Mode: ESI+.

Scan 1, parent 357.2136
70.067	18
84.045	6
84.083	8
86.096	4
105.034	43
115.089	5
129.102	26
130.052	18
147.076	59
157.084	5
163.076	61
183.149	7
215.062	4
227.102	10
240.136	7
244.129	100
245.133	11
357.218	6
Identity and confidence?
Fragments: 244.129 C10H18N3O4+, 163.076 C10H11O2+, 147.076 C5H11N2O3+. [M+H]+ of C16H28N4O5; a weak lead is Ile-Pro-Gln, CCC(C)C(N)C(=O)N1CCCC1C(=O)NC(CCC(N)=O)C(=O)O or something close to it. Estimated probability 0.52. Elutes at 0.7 min.
Possible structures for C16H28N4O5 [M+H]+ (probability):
Ile-Pro-Gln, CCC(C)C(N)C(=O)N1CCCC1C(=O)NC(CCC(N)=O)C(=O)O (0.38)
Leu-Pro-Gln, CC(C)CC(N)C(=O)N1CCCC1C(=O)NC(CCC(N)=O)C(=O)O (0.20)
not listed (0.42)

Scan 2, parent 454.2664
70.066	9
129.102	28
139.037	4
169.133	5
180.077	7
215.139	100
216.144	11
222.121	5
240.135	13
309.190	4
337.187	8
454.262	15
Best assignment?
Likely formula C21H35N5O6 ([M+H]+, ion C21H36N5O6+). Likely class: Polypeptides. This scan alone may not settle the call. Estimated probability 0.91. Elutes at 0.8 min.
Possible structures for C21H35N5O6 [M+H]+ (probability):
CC(C)C(NC(=O)C1CCCN1C(=O)C(CCCCN)NC(=O)C1CCC(=O)N1)C(=O)O (in silico) (0.20)
not listed (0.80)

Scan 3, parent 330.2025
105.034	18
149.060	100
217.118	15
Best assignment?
Ion formula probably C15H28N3O5+. Another ion of the same compound would help confirm this. Estimated probability 0.64. Elutes at 1.0 min.

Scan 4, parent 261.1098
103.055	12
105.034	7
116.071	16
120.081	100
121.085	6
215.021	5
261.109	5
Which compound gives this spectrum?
Small ions: 120.081 C8H10N+, 116.071 C5H10NO2+, 103.055 C8H7+. Commonly read as 120.081 (phenylalanine immonium), though other structures fit. Elutes at 2.1 min.

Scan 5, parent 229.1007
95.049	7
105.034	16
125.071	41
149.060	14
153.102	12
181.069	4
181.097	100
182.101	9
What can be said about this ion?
Assigned ions: 181.097 C9H13N2O2+, 125.071 C6H9N2O+. [M+H]+ of C10H16N2O2S; a weak lead is cyclo(methionylpropyl), CSCCC1NC(=O)C2CCCN2C1=O or something close to it. Estimated probability 0.57. Elutes at 2.3 min.
Possible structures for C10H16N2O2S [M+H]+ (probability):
cyclo(methionylpropyl), CSCCC1NC(=O)C2CCCN2C1=O (0.57)
not listed (0.43)

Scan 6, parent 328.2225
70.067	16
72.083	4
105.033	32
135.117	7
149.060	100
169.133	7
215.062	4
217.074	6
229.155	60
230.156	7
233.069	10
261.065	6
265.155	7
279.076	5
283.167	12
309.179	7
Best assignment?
Likely formula C16H29N3O4 ([M+H]+, ion C16H30N3O4+). This scan alone may not settle the call. Estimated probability 0.87. Elutes at 2.7 min.

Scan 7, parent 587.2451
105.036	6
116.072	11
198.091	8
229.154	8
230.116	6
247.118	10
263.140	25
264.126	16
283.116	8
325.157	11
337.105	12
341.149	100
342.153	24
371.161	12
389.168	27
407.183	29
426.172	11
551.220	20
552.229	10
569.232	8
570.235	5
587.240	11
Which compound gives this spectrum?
Fragments: 407.183 C20H27N2O7+, 389.168 C14H29O12+, 337.105 C15H17N2O7+, 263.140 C14H19N2O3+. Ion formula probably C26H39N2O13+. Estimated probability 0.61. Elutes at 2.7 min.

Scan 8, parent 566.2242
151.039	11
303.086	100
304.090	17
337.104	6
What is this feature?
Fragments: 303.086 C16H15O6+, 151.039 C8H7O3+. Ion formula probably C27H36NO12+. Estimated probability 0.68. Elutes at 2.8 min.

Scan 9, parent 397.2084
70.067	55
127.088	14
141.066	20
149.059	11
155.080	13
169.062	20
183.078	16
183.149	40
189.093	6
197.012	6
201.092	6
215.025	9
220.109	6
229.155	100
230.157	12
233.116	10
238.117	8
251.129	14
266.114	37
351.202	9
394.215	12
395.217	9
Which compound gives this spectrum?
Fragment formulas: 266.114 C12H16N3O4+, 229.155 C11H21N2O3+, 183.149 C10H19N2O+. Likely formula C18H28N4O6 ([M+H]+, ion C18H29N4O6+). Likely class: Polypeptides. Estimated probability 0.89. Elutes at 2.9 min.
Possible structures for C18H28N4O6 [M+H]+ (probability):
CCC(C)C(NC(=O)C1CCCN1C(=O)CNC(=O)C1CCC(=O)N1)C(=O)O (in silico) (0.08)
CC(C)CC(NC(=O)C1CCCN1C(=O)CNC(=O)C1CCC(=O)N1)C(=O)O (in silico) (0.04)
not listed (0.88)

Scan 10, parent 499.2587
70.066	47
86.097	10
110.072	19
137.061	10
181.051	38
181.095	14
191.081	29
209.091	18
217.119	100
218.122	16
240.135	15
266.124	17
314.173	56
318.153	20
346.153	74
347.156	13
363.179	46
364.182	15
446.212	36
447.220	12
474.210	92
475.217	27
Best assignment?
Small ions: 86.097 C5H12N+, 70.066 C4H8N+. Commonly read as 70.066 (proline immonium), though other structures fit. Elutes at 2.9 min.

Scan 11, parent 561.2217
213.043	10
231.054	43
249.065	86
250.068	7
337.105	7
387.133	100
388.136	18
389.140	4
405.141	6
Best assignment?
Formula candidates: C29H34N2NaO8+ (97% of fragment height). Elutes at 3.0 min.

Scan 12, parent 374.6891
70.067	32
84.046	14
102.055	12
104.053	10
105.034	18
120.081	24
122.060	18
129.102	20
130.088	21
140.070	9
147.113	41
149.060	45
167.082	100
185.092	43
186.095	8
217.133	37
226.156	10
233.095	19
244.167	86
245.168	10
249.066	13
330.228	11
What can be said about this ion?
Small ions: 120.081 C8H10N+, 102.055 C4H8NO2+, 84.046 C4H6NO+. Commonly read as 120.081 (phenylalanine immonium), though other structures fit. Elutes at 3.0 min.

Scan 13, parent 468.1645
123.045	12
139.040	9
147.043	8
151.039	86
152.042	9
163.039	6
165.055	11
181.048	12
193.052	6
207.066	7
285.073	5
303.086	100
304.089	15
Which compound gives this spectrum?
Main product ions: 303.086 C16H15O6+, 151.039 C8H7O3+, 123.045 C7H7O2+. Ion formula probably C25H26NO8+. Estimated probability 0.51. Elutes at 3.0 min.

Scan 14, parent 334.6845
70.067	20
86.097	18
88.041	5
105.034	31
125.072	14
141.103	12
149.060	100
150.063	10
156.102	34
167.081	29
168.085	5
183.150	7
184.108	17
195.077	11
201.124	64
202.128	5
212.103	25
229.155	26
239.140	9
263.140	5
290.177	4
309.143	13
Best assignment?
Small ions: 125.072 C6H9N2O+, 86.097 C5H12N+. Commonly read as 86.097 (leucine or isoleucine immonium), though other structures fit. Elutes at 3.3 min.

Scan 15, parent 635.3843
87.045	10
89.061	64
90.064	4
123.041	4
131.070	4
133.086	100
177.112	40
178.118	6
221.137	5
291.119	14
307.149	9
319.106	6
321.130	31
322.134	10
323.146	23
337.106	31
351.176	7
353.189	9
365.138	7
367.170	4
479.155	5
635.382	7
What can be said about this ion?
Fragment formulas: 177.112 C8H17O4+, 133.086 C6H13O3+, 89.061 C4H9O2+, 87.045 C4H7O2+. [M+H]+ of C28H58O15, probably HO-PEG14-OH, OCCOCCOCCOCCOCCOCCOCCOCCOCCOCCOCCOCCOCCOCCO. Likely class: Organooxygen compounds. Estimated probability 0.79. Elutes at 3.5 min.
Possible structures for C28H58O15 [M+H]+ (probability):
HO-PEG14-OH, OCCOCCOCCOCCOCCOCCOCCOCCOCCOCCOCCOCCOCCOCCO (0.79)
not listed (0.21)

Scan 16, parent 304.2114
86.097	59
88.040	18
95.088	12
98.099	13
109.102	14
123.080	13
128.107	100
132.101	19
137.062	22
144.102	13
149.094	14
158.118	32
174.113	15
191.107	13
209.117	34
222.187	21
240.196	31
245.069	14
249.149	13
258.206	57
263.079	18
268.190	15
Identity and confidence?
Ion formula probably C15H30NO5+. Estimated probability 0.63. Elutes at 3.5 min.
Possible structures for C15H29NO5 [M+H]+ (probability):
CC(C)CC(NC(=O)CC(O)CCCCCCO)C(=O)O (in silico) (0.08)
CCOC(=O)CC(O)C(NC(=O)OC(C)(C)C)C(C)CC (0.03)
not listed (0.89)

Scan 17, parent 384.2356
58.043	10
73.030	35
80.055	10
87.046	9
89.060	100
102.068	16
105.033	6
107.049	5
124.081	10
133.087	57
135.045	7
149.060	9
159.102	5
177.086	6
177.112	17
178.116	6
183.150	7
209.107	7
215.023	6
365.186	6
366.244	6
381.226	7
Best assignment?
Small ions: 89.060 C4H9O2+, 73.030 C3H5O2+. Commonly read as 89.060 (polyethylene glycol unit), though other structures fit. Elutes at 3.7 min.

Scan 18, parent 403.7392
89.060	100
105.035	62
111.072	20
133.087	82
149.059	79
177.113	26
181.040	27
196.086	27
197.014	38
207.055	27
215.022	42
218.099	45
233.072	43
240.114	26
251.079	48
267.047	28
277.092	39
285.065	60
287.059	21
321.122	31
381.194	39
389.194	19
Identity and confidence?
Small ions: 133.087 C6H13O3+, 89.060 C4H9O2+. Commonly read as 133.087 (polyethylene glycol unit), 89.060 (polyethylene glycol unit), though other structures fit. Elutes at 3.7 min.

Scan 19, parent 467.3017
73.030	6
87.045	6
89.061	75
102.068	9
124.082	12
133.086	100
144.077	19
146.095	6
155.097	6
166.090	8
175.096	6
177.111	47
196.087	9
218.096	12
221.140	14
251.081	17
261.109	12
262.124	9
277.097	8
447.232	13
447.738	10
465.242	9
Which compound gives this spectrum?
Small ions: 89.061 C4H9O2+, 87.045 C4H7O2+. Commonly read as 89.061 (polyethylene glycol unit), though other structures fit. Elutes at 3.8 min.

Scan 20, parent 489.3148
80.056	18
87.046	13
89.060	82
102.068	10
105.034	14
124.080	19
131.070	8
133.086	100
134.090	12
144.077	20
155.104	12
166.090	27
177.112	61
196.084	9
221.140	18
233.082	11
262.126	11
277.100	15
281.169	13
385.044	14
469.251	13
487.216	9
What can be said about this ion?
Small ions: 89.060 C4H9O2+. Commonly read as 89.060 (polyethylene glycol unit), though other structures fit. Elutes at 3.9 min.

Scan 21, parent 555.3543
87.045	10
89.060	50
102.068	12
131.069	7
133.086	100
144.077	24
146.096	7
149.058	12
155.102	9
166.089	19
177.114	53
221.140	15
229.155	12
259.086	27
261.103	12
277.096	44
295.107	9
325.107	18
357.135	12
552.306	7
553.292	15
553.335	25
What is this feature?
Small ions: 89.060 C4H9O2+, 87.045 C4H7O2+. Commonly read as 89.060 (polyethylene glycol unit), though other structures fit. Elutes at 4.0 min.

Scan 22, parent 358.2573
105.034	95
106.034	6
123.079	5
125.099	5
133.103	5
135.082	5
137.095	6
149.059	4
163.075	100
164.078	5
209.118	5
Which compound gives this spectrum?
Ion formula probably C19H36NO5+. This scan alone may not settle the call. Estimated probability 0.68. Elutes at 4.4 min.

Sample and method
Organism or sample type: Homo sapiens
MS platform: maXis
Preparation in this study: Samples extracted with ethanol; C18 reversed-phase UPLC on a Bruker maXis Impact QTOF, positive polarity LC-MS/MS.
Material: oral cavity swab
Method: C18 RP-UPLC maXis Impact positive mode
Clinical group: healthy late preterm infant
Tags: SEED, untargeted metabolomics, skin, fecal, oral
